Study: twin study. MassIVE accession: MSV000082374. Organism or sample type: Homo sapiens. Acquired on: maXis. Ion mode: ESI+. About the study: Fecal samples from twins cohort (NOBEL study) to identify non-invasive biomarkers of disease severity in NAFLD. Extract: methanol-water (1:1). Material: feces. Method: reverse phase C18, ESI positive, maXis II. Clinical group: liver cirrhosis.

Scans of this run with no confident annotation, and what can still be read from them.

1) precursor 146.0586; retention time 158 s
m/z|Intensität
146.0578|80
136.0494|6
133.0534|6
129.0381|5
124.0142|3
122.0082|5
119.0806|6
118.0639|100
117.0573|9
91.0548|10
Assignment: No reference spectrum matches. No formula scored well. Precursor loses CO to 118.0639. Low-mass fragments fit 118.0639 C8H8N+, 91.0548 C7H7+.

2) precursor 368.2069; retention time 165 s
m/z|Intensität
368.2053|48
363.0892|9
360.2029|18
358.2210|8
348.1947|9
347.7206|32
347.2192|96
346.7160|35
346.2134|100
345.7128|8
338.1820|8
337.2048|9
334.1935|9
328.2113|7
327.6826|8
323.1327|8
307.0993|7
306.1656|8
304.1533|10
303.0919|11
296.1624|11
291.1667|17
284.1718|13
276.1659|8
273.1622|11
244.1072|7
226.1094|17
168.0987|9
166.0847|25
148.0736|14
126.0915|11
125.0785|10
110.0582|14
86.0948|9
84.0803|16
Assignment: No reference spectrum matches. No formula scored well. Low-mass fragments fit 126.0915 C7H12NO+, 84.0803 C5H10N+. Commonly read as 84.0803 (lysine or pipecolate immonium), though other structures fit.

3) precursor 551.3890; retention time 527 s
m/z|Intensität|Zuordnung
551.3893|100|C30H56NaO7+ precursor
549.4352|3|
516.4717|3|
498.4617|3|
442.2836|2|
440.2725|6|
439.2641|51|C22H40NaO7+
406.2924|2|
394.2703|2|
337.1017|2|
329.1417|2|
328.1450|2|
327.1401|17|C14H24NaO7+
312.1679|2|
310.1571|2|
267.2057|2|
263.2567|4|
263.1186|2|
222.2205|2|
217.7497|2|
216.0046|2|
215.0166|17|
203.1781|3|C15H23+
196.0916|2|
174.9886|2|
173.9893|2|
173.0211|3|
169.0170|2|
168.0424|3|
164.9678|2|
155.0008|2|
149.1316|2|
140.0670|3|
121.0867|2|
108.0751|3|
91.0496|3|
Assignment: Tentative composition C30H56NaO7+. This scan alone may not settle the call. (p = 0.70).
Ranked candidates for C30H56O7 [M+Na]+: tris(2-ethylhexyl) 2-hydroxypropane-1,2,3-tricarboxylate, CCCCC(CC)COC(=O)CC(O)(CC(=O)OCC(CC)CCCC)C(=O)OCC(CC)CCCC (25%); none of these (75%)

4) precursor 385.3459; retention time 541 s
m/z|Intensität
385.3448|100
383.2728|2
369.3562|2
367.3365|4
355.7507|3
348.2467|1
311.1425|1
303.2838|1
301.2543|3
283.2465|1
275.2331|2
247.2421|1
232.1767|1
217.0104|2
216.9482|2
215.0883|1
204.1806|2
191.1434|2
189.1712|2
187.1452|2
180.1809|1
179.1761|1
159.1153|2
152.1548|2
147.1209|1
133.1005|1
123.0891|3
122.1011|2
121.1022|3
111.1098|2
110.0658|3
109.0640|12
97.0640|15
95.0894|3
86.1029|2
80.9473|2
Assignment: Ion formula C27H45O+; adduct and structure open.
